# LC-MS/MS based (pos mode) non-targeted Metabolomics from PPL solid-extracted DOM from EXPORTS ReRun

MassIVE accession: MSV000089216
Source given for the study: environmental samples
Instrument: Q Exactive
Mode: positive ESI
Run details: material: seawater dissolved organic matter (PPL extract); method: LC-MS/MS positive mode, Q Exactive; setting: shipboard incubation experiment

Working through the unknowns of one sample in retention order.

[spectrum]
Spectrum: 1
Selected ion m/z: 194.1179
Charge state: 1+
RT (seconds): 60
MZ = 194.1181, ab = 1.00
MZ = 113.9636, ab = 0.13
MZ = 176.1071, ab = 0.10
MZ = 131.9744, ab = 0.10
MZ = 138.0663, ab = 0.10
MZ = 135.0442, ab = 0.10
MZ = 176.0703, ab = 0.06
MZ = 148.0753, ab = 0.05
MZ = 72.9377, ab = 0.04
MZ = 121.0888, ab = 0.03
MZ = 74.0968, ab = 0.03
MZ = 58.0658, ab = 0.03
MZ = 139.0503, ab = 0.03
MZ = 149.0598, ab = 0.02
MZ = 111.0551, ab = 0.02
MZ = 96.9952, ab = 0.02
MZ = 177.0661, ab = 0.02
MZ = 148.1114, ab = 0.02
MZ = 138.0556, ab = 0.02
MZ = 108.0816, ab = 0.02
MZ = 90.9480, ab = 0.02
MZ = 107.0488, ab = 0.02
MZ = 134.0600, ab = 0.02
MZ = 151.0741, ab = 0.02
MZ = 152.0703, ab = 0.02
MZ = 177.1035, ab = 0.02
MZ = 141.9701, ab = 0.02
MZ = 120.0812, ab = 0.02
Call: Best ion formula, uncertain: C11H16NO2+.

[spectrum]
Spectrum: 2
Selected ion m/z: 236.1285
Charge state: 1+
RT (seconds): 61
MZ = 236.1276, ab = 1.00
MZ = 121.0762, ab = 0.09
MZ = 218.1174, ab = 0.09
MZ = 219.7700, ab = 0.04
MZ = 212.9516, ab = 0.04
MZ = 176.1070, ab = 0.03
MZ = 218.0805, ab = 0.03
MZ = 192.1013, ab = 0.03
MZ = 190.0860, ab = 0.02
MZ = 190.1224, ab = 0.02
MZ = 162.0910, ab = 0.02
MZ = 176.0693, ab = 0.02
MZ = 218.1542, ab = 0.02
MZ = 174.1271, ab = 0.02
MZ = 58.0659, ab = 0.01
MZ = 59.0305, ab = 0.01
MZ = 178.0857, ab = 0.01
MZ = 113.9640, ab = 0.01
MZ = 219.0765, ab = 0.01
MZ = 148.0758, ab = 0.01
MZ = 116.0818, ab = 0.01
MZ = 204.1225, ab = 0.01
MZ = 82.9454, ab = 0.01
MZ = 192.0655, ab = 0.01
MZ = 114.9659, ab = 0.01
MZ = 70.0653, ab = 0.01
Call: Best ion formula, uncertain: C13H18NO3+.

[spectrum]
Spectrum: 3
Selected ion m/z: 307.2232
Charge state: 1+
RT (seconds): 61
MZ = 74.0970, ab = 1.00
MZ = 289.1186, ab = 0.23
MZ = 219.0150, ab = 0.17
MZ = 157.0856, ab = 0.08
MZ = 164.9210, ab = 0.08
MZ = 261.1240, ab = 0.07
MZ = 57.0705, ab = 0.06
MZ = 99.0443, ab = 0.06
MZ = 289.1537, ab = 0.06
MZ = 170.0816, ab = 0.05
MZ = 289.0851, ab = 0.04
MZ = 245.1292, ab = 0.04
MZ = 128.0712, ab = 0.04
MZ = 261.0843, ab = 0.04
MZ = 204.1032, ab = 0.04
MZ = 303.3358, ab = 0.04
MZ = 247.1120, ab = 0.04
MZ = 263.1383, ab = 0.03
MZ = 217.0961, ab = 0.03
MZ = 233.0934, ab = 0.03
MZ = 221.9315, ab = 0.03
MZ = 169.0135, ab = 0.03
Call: By mass alone: 99.0443 C5H7O2+, 74.0970 C4H12N+, 57.0705 C4H9+. Formula: undetermined. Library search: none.

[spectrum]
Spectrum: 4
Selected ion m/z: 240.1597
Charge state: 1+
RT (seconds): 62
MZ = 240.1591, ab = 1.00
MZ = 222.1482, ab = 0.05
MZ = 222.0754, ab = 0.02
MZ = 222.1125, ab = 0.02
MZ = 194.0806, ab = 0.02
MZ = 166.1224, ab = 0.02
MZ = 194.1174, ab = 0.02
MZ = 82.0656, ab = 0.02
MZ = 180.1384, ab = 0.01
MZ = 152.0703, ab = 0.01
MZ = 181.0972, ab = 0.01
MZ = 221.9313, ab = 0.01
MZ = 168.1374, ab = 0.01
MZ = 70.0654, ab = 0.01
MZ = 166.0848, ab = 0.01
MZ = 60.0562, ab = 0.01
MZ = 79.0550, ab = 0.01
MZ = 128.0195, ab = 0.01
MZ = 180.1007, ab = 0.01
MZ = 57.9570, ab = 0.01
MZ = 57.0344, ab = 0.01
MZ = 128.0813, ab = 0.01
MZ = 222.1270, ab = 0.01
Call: Best ion formula, uncertain: C13H22NO3+. A better scan would help confirm this.

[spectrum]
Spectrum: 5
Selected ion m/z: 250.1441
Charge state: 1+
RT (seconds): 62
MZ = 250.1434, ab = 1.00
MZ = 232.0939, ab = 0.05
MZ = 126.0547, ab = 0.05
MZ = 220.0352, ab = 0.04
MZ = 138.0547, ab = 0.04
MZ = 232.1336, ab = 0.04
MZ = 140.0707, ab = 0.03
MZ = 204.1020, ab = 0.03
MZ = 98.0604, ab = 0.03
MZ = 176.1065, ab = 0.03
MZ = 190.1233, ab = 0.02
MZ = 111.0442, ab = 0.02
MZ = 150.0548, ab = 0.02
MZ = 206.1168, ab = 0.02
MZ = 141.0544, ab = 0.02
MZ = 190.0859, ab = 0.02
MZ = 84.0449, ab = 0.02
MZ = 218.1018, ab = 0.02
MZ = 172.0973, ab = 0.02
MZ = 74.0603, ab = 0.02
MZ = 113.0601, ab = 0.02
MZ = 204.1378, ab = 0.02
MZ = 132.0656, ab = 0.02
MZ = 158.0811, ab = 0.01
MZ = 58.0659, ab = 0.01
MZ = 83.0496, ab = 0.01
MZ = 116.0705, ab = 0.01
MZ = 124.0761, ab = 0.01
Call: Composition C14H20NO3+; not identified further. Estimated probability 0.99.
Peak formulas, by exact mass: m/z 58.0659 C3H8N+ loss of C11H12O3 | m/z 74.0603 C3H8NO+ loss of C11H12O2 | m/z 83.0496 C5H7O+ loss of C9H13NO2 | m/z 84.0449 C4H6NO+ loss of C10H14O2 | m/z 98.0604 C5H8NO+ loss of C9H12O2 | m/z 111.0442 C6H7O2+ loss of C8H13NO | m/z 113.0601 C6H9O2+ loss of C8H11NO | m/z 116.0705 C5H10NO2+ loss of C9H10O | m/z 124.0761 C7H10NO+ loss of C7H10O2 | m/z 126.0547 C6H8NO2+ loss of C8H12O | m/z 132.0656 C5H10NO3+ loss of C9H10 | m/z 138.0547 C7H8NO2+ loss of C7H12O | m/z 140.0707 C7H10NO2+ loss of C7H10O | m/z 141.0544 C7H9O3+ loss of C7H11N | m/z 150.0548 C8H8NO2+ loss of C6H12O | m/z 158.0811 C7H12NO3+ loss of C7H8 | m/z 172.0973 C8H14NO3+ loss of C6H6 | m/z 176.1065 C11H14NO+ loss of C3H6O2 | m/z 190.0859 C11H12NO2+ loss of C3H8O | m/z 190.1233 C12H16NO+ loss of C2H4O2 | m/z 204.1020 C12H14NO2+ loss of C2H6O | m/z 232.1336 C14H18NO2+ loss of H2O | m/z 250.1434 C14H20NO3+ precursor

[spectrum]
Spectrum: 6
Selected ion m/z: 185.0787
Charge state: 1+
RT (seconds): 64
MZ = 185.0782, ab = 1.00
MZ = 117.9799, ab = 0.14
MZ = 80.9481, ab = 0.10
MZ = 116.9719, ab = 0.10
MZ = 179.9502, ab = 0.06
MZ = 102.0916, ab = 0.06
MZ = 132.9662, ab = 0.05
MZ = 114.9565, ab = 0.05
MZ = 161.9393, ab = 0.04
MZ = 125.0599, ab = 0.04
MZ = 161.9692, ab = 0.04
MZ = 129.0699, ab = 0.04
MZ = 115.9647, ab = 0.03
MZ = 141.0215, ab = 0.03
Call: Formula: undetermined. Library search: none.

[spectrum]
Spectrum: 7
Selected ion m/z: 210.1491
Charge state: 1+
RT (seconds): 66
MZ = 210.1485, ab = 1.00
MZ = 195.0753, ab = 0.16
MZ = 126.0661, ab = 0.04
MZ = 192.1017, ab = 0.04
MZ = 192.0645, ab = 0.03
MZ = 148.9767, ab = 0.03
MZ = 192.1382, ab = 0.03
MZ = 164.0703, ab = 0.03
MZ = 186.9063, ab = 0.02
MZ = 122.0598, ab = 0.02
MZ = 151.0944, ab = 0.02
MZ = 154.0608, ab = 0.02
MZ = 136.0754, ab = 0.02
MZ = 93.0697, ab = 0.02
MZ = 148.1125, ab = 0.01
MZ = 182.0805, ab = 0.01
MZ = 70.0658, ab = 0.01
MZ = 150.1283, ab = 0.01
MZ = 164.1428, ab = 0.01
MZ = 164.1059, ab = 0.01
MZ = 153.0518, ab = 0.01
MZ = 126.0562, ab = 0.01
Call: Best ion formula, uncertain: C12H20NO2+.

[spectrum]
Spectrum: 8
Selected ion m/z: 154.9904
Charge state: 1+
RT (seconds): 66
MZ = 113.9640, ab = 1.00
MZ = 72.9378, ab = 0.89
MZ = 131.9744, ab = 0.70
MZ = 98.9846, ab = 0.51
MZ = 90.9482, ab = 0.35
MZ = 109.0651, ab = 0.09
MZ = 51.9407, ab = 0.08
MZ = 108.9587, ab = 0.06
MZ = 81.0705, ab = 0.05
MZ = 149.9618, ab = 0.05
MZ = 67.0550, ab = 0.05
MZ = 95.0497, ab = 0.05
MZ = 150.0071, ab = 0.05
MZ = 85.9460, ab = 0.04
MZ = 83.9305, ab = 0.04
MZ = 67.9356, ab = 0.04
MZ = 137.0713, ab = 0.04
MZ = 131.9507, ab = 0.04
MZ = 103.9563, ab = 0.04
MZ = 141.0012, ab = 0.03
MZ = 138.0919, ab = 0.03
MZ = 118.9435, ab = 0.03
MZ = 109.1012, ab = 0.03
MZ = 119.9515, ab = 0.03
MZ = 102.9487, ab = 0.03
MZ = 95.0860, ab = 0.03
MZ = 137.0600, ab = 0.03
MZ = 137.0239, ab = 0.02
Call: Likely inorganic or metal-containing ion. Estimated probability 0.80.

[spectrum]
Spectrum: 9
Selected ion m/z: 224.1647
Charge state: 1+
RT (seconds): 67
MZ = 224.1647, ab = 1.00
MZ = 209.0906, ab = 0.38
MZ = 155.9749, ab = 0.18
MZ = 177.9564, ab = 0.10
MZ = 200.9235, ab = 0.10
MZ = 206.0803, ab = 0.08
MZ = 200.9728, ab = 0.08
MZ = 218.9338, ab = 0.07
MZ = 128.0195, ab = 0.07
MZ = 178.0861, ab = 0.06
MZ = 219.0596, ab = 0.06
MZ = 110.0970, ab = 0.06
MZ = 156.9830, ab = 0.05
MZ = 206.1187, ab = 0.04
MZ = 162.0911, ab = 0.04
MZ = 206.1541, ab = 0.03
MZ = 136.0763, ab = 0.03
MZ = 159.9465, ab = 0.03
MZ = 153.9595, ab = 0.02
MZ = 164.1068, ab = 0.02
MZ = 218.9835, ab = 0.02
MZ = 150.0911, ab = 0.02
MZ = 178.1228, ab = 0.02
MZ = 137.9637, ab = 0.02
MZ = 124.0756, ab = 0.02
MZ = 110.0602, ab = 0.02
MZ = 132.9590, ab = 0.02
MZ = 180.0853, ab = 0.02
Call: Best ion formula, uncertain: C13H22NO2+. A better scan would help confirm this.

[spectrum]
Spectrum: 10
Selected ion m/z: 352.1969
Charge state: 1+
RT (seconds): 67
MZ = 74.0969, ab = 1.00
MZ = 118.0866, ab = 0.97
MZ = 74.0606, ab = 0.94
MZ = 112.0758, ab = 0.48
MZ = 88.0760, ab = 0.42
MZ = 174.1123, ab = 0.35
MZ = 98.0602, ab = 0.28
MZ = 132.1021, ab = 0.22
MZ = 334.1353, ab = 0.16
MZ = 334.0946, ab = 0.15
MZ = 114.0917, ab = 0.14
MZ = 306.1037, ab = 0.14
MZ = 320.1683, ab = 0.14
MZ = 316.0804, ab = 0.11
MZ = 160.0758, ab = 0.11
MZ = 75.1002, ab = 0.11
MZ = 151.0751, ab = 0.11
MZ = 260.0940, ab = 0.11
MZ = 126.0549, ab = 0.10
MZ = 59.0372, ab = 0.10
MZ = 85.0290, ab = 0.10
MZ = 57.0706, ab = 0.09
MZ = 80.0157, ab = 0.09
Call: Likely formula C15H29NO8 ([M+H]+, ion C15H30NO8+). A better scan would help confirm this. Estimated probability 0.76.
Peak formulas, by exact mass: m/z 57.0706 C4H9+ | m/z 74.0606 C3H8NO+ | m/z 74.0969 C4H12N+ | m/z 85.0290 C4H5O2+ | m/z 88.0760 C4H10NO+ | m/z 98.0602 C5H8NO+ | m/z 112.0758 C6H10NO+ | m/z 114.0917 C6H12NO+ | m/z 118.0866 C5H12NO2+ | m/z 126.0549 C6H8NO2+ | m/z 132.1021 C6H14NO2+ | m/z 151.0751 C9H11O2+ | m/z 160.0758 C10H10NO+ loss of C5H20O7 | m/z 174.1123 C8H16NO3+ loss of C7H14O5

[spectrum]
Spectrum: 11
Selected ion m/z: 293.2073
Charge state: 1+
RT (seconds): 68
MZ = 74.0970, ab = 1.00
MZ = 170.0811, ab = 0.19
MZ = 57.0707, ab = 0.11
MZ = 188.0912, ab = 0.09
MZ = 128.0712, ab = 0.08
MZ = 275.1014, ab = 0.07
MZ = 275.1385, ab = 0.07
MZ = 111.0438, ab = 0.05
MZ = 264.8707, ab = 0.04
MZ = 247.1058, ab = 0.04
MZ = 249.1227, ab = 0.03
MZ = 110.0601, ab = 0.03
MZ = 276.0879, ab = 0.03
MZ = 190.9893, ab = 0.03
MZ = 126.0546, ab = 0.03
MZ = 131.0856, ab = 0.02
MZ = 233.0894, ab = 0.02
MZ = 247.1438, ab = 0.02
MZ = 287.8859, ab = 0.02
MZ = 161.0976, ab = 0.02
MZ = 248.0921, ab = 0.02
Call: Best ion formula, uncertain: C13H29N2O5+. Another ion of the same compound would help confirm this. Estimated probability 0.61.
Peak formulas, by exact mass: m/z 57.0707 C4H9+ | m/z 74.0970 C4H12N+ | m/z 111.0438 C6H7O2+ loss of C7H22N2O3 | m/z 128.0712 C6H10NO2+ loss of C7H19NO3

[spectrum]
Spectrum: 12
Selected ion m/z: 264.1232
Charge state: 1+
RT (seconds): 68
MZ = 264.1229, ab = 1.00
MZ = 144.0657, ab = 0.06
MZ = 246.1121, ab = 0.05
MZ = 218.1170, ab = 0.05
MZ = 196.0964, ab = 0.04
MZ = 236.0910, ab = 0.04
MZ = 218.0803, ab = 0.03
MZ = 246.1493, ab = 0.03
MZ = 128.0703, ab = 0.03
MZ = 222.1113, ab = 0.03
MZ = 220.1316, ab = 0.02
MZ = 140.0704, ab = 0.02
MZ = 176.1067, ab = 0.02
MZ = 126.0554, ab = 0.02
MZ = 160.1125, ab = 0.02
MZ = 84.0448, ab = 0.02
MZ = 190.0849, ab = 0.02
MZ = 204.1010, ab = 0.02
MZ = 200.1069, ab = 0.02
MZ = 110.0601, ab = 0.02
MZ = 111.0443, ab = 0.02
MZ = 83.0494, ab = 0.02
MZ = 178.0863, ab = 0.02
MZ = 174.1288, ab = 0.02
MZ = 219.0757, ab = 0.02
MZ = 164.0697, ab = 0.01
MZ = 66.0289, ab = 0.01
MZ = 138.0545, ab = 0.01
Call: Likely formula C14H17NO4 ([M+H]+, ion C14H18NO4+). Estimated probability 0.70.
Peak formulas, by exact mass: m/z 83.0494 C5H7O+ loss of C9H11NO3 | m/z 84.0448 C4H6NO+ loss of C10H12O3 | m/z 110.0601 C6H8NO+ loss of C8H10O3 | m/z 111.0443 C6H7O2+ loss of C8H11NO2 | m/z 126.0554 C6H8NO2+ loss of C8H10O2 | m/z 128.0703 C6H10NO2+ loss of C8H8O2 | m/z 138.0545 C7H8NO2+ loss of C7H10O2 | m/z 140.0704 C7H10NO2+ loss of C7H8O2 | m/z 144.0657 C6H10NO3+ loss of C8H8O | m/z 160.1125 C11H14N+ loss of C3H4O4 | m/z 174.1288 C12H16N+ loss of C2H2O4 | m/z 176.1067 C11H14NO+ loss of C3H4O3 | m/z 178.0863 C10H12NO2+ loss of C4H6O2 | m/z 196.0964 C10H14NO3+ loss of C4H4O | m/z 200.1069 C13H14NO+ loss of CH2O2 + H2O | m/z 246.1121 C14H16NO3+ loss of H2O | m/z 264.1229 C14H18NO4+ precursor

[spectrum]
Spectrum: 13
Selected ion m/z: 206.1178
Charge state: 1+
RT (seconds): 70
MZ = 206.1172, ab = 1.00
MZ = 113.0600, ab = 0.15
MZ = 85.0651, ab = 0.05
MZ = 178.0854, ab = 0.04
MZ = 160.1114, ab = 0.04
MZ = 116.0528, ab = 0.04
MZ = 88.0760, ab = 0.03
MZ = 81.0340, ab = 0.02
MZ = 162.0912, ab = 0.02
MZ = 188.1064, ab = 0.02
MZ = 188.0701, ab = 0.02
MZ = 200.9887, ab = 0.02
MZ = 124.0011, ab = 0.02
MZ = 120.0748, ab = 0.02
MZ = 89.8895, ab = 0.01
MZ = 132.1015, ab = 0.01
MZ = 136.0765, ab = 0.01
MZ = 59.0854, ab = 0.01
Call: [M+H]+ of C12H15NO2; best candidate, uncertain: 5-oxo-N-phenylhexanamide, CC(=O)CCCC(=O)Nc1ccccc1. Estimated probability 0.61.
Peak formulas, by exact mass: m/z 59.0854 C4H11+ loss of C8H5NO2 | m/z 81.0340 C5H5O+ loss of C7H11NO | m/z 85.0651 C5H9O+ loss of C7H7NO | m/z 88.0760 C4H10NO+ loss of C8H6O | m/z 113.0600 C6H9O2+ loss of C6H7N | m/z 136.0765 C8H10NO+ loss of C4H6O | m/z 162.0912 C10H12NO+ loss of C2H4O | m/z 206.1172 C12H16NO2+ precursor
Possible structures for C12H15NO2 [M+H]+ (probability): 5-oxo-N-phenylhexanamide, CC(=O)CCCC(=O)Nc1ccccc1, p=0.61 | none of these, p=0.39

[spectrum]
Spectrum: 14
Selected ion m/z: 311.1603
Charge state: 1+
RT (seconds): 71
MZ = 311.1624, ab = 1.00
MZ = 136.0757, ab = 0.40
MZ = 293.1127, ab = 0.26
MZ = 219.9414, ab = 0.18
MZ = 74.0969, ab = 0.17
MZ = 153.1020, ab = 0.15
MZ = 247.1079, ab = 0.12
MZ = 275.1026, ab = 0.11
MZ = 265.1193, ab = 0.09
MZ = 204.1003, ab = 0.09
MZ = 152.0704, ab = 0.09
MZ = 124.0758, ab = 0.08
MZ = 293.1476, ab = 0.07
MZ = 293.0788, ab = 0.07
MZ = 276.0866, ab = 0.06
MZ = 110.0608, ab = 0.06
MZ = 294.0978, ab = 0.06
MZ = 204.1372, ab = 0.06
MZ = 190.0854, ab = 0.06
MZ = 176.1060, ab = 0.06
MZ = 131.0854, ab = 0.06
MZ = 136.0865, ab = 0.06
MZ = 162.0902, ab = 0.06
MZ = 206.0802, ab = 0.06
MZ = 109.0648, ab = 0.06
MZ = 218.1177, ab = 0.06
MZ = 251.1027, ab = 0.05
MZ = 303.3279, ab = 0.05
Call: Best ion formula, uncertain: C15H23N2O5+. This spectrum alone may not be enough to confirm it. Estimated probability 0.72.
Peak formulas, by exact mass: m/z 74.0969 C4H12N+ | m/z 109.0648 C7H9O+ | m/z 110.0608 C6H8NO+ | m/z 124.0758 C7H10NO+ loss of C8H13NO4 | m/z 131.0854 C10H11+ loss of C5H12N2O5 | m/z 136.0757 C8H10NO+ loss of C7H13NO4 | m/z 152.0704 C8H10NO2+ loss of C7H13NO3 | m/z 153.1020 C8H13N2O+ loss of C7H10O4 | m/z 218.1177 C13H16NO2+ loss of C2H7NO3 | m/z 247.1079 C13H15N2O3+ loss of C2H8O2 | m/z 251.1027 C12H15N2O4+ loss of C3H8O | m/z 265.1193 C13H17N2O4+ loss of C2H6O | m/z 311.1624 C15H23N2O5+ precursor

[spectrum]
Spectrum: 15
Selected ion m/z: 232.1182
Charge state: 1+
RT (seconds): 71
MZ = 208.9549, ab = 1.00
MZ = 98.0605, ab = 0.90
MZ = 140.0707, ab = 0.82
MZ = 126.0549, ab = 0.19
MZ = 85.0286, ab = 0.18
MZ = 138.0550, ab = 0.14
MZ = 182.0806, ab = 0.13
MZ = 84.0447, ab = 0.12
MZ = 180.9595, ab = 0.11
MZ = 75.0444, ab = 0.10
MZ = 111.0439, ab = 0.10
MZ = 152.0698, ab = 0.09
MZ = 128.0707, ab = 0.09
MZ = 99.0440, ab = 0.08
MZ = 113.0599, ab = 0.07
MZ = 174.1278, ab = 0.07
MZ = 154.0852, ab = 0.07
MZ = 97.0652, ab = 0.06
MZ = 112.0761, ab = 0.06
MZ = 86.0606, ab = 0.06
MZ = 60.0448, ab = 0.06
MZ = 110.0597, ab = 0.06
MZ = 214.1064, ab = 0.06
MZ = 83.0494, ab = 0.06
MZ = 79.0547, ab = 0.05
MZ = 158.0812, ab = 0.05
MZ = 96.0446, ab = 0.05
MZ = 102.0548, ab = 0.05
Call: Best ion formula, uncertain: C10H18NO5+. Estimated probability 0.55.
Peak formulas, by exact mass: m/z 60.0448 C2H6NO+ loss of C8H12O4 | m/z 75.0444 C3H7O2+ loss of C7H11NO3 | m/z 79.0547 C6H7+ loss of C4H11NO5 | m/z 83.0494 C5H7O+ loss of C5H11NO4 | m/z 84.0447 C4H6NO+ loss of C6H12O4 | m/z 85.0286 C4H5O2+ loss of C6H13NO3 | m/z 86.0606 C4H8NO+ loss of C6H10O4 | m/z 96.0446 C5H6NO+ loss of C5H12O4 | m/z 97.0652 C6H9O+ loss of C4H9NO4 | m/z 98.0605 C5H8NO+ loss of C5H10O4 | m/z 99.0440 C5H7O2+ loss of C5H11NO3 | m/z 102.0548 C4H8NO2+ loss of C6H10O3 | m/z 110.0597 C6H8NO+ loss of C4H10O4 | m/z 111.0439 C6H7O2+ loss of C4H11NO3 | m/z 112.0761 C6H10NO+ loss of C4H8O4 | m/z 113.0599 C6H9O2+ loss of C4H9NO3 | m/z 126.0549 C6H8NO2+ loss of C4H10O3 | m/z 128.0707 C6H10NO2+ loss of C4H8O3 | m/z 138.0550 C7H8NO2+ loss of C3H10O3 | m/z 140.0707 C7H10NO2+ loss of C3H8O3 | m/z 158.0812 C7H12NO3+ loss of C3H6O2

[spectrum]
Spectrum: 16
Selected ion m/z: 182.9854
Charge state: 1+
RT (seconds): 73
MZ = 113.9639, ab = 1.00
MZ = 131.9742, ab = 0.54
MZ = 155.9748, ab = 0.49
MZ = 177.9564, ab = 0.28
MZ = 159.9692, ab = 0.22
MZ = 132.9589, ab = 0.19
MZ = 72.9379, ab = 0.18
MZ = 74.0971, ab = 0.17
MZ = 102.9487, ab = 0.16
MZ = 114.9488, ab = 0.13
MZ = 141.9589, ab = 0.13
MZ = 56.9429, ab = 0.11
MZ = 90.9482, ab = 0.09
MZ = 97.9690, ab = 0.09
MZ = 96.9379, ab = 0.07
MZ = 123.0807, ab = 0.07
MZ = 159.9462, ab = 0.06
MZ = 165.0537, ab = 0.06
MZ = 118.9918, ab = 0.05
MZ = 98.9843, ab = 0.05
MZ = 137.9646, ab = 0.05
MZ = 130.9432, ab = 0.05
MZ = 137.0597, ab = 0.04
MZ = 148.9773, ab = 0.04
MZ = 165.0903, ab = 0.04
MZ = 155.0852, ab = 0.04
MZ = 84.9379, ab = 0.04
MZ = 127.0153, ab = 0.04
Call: Likely inorganic or metal-containing ion. Estimated probability 0.80.

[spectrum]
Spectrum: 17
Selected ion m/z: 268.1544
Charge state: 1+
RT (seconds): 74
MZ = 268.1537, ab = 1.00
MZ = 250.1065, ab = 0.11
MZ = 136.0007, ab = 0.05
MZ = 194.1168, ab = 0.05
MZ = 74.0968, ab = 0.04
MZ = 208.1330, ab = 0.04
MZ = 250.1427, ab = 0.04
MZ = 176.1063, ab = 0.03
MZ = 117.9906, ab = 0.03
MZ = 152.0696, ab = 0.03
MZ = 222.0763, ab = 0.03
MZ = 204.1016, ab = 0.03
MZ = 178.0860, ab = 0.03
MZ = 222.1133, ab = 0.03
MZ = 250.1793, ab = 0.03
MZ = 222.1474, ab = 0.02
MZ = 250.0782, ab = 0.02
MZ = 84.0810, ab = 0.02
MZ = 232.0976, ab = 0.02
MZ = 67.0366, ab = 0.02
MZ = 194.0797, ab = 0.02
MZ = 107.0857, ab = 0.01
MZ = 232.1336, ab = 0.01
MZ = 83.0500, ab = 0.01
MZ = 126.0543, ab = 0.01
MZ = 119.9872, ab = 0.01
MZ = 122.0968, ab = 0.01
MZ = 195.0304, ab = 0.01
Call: Composition C14H22NO4+; not identified further. A better scan would help confirm this.

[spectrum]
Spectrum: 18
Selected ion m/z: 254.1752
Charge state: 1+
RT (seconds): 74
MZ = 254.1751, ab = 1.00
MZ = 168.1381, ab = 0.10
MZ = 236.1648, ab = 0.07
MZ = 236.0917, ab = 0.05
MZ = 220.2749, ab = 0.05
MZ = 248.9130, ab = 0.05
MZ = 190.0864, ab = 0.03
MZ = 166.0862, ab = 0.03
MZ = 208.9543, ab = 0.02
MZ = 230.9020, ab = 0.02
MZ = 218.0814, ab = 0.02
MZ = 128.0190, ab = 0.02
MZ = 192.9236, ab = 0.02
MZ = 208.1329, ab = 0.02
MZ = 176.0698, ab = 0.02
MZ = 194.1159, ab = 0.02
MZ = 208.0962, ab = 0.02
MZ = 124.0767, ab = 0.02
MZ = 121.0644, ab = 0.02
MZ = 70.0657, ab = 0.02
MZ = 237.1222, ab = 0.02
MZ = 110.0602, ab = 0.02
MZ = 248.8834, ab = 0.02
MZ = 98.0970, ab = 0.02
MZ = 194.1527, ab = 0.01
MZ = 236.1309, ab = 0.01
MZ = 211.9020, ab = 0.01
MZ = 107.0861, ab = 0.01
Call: Best ion formula, uncertain: C14H24NO3+.

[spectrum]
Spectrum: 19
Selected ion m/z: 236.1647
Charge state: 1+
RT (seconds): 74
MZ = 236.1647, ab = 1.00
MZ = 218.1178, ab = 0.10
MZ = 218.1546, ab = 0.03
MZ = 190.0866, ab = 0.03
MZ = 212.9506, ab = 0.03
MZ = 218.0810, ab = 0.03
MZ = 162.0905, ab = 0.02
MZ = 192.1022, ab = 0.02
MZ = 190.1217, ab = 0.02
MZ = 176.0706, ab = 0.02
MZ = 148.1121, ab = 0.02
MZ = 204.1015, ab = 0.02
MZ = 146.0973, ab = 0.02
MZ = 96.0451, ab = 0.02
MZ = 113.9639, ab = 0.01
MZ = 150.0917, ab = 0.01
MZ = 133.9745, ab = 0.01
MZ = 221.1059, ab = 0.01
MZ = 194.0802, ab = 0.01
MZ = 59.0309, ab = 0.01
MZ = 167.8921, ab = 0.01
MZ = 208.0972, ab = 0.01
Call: Best ion formula, uncertain: C14H22NO2+. A better scan would help confirm this.
